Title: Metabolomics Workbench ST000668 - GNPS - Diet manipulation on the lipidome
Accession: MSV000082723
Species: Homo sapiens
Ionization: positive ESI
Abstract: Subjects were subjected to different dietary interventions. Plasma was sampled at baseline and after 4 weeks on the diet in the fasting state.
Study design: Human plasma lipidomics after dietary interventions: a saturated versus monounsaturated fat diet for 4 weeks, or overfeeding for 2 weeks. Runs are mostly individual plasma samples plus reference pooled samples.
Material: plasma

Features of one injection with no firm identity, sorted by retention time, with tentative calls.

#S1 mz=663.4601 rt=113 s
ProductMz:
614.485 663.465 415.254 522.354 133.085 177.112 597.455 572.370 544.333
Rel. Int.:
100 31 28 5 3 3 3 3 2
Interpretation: Ion formula probably C33H68NaO11+. This ion alone may not settle the call. Much of the strong signal is not assigned to this ion.

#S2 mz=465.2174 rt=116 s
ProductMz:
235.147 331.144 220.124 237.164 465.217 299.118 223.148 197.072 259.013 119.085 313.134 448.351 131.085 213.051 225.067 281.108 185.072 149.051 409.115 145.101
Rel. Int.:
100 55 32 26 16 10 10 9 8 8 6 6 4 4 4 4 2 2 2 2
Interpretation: Tentative formulas, best first: C28H34O4P+ (86% of fragment height). Top candidate: [M+H]+ of C28H33O4P. Assuming C28H34O4P+: peaks explained: 331.144 C19H24O3P+, 237.164 C18H21+, 235.147 C18H19+, 223.148 C17H19+, 131.085 C10H11+, 119.085 C9H11+.

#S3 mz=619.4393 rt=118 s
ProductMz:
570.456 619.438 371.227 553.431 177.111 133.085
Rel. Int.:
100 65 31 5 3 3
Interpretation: Ion formula probably C31H64NaO10+. This ion alone may not settle the call. Much of the strong signal is not assigned to this ion.

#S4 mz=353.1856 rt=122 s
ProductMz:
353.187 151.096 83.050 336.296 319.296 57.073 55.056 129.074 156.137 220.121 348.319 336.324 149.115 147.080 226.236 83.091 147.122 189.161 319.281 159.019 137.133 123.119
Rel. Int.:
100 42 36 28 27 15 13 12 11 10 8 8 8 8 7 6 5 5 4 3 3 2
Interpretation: Ion formula probably C21H25N2O3+. This scan alone may not settle the call.

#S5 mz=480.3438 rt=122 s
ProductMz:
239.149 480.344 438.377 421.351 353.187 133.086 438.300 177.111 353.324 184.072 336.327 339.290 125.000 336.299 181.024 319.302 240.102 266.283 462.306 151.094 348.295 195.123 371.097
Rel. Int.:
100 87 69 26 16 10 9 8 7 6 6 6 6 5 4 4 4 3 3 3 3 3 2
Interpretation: The ion is C24H51NO6P+.

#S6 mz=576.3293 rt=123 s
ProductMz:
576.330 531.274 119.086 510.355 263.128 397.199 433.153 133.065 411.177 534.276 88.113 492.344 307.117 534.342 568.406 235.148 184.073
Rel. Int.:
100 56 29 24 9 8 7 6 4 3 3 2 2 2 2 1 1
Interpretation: Neutral losses: C2H7N to 531.274. Low-mass fragments fit 119.086 C9H11+.

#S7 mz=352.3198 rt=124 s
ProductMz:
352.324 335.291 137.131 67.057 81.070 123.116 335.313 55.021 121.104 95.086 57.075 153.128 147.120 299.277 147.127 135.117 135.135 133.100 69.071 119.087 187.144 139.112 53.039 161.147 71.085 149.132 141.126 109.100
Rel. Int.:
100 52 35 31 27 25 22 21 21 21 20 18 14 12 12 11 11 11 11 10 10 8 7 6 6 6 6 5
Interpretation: Low-mass fragments fit 153.128 C10H17O+, 149.132 C11H17+, 139.112 C9H15O+, 135.117 C10H15+, 123.116 C9H15+, 95.086 C7H11+, 81.070 C6H9+, 71.085 C5H11+, 53.039 C4H5+.

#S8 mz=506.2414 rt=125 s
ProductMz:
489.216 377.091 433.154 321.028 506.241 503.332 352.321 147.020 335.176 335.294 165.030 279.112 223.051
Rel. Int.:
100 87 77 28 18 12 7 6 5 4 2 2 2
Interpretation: Likely formula C23H38O7P2 ([M+NH4]+, ion C23H42NO7P2+).
Chance of each structure for C23H38O7P2 [M+NH4]+: CC(C)(C)c1cc(C(C)(C)C)c(OP2OCC3(CO2)COP(=O)(O)OC3)c(C(C)(C)C)c1 (in silico) 0.18; other 0.82
Annotated peaks: 506.241 = C23H42NO7P2+ (precursor); 489.216 = C23H39O7P2+; 433.154 = C19H31O7P2+; 377.091 = C15H23O7P2+; 352.321 = C22H42NO2+; 335.294 = C22H39O2+; 321.028 = C11H15O7P2+; 147.020 = C5H8O3P+

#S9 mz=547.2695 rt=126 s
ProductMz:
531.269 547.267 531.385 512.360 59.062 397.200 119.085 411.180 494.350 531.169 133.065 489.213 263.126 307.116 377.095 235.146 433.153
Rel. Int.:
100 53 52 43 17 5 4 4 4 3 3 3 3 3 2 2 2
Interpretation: Ion formula probably C25H45N2O7P2+. This ion alone may not settle the call. Much of the strong signal is not assigned to this ion.

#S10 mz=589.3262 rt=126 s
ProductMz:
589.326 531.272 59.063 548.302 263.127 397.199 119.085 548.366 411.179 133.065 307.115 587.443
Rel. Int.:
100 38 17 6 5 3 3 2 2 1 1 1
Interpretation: Ion formula probably C35H45N2O6+. This ion alone may not settle the call.
Annotated peaks: 589.326 = C35H45N2O6+ (precursor); 548.302 = C33H42NO6+; 531.272 = C33H39O6+; 411.179 = C24H27O6+; 397.199 = C24H29O5+; 263.127 = C15H19O4+; 119.085 = C9H11+

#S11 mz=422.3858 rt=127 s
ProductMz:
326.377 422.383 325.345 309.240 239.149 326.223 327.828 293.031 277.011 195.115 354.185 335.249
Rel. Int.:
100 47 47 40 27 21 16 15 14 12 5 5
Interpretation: Ion formula probably C23H52NO5+. This scan alone may not settle the call.
Annotated peaks: 422.383 = C23H52NO5+ (precursor); 326.377 = C22H48N+; 325.345 = C22H45O+

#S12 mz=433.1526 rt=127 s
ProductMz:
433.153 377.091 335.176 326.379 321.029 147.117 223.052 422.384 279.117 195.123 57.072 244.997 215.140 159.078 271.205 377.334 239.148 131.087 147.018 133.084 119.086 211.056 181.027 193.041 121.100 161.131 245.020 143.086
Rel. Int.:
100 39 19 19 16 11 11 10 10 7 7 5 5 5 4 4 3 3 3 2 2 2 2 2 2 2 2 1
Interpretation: Neutral losses: C4H8 to 377.091, H3PO4 to 335.176. Low-mass fragments fit 147.117 C11H15+, 119.086 C9H11+.

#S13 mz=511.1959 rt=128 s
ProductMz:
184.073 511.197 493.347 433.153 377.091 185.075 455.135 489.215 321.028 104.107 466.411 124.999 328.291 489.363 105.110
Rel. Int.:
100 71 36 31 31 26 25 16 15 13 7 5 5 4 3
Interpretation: Neutral losses: C4H8 to 455.135. Low-mass fragments fit 104.107 C5H14NO+.

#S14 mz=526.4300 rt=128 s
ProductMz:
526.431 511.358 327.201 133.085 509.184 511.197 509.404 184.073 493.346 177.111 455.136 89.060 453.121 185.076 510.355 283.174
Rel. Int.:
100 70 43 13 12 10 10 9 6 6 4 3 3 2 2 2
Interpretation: Likely formula C27H56O8 ([M+NH4]+, ion C27H60NO8+).

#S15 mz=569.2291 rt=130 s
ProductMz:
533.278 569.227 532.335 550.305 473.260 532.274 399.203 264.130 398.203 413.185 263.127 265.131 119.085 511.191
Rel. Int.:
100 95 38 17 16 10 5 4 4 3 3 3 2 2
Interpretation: Ion formula probably C33H38KO6+. This ion alone may not settle the call. Much of the strong signal is not assigned to this ion.

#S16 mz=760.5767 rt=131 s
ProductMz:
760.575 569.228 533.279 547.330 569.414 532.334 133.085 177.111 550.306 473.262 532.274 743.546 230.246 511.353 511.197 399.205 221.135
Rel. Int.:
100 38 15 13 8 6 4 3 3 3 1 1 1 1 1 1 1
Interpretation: Ion formula probably C38H82NO13+. The call may need more than this one scan.

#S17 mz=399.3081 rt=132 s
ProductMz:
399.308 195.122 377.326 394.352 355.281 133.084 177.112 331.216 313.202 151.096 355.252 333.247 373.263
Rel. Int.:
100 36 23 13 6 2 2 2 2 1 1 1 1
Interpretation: Ion formula probably C21H44NaO5+. This scan alone may not settle the call.
Annotated peaks: 399.308 = C21H44NaO5+ (precursor); 355.281 = C19H40NaO4+; 195.122 = C8H19O5+

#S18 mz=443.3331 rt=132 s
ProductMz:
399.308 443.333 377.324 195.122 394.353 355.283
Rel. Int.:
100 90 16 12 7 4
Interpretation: Likely formula C23H48O6 ([M+Na]+, ion C23H48NaO6+). This ion alone may not settle the call.
Annotated peaks: 443.333 = C23H48NaO6+ (precursor); 377.324 = C21H45O5+; 195.122 = C8H19O5+

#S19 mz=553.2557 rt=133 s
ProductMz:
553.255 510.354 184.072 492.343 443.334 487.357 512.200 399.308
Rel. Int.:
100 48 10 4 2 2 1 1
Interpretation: Ion formula probably C33H38NaO6+. This ion alone may not settle the call.
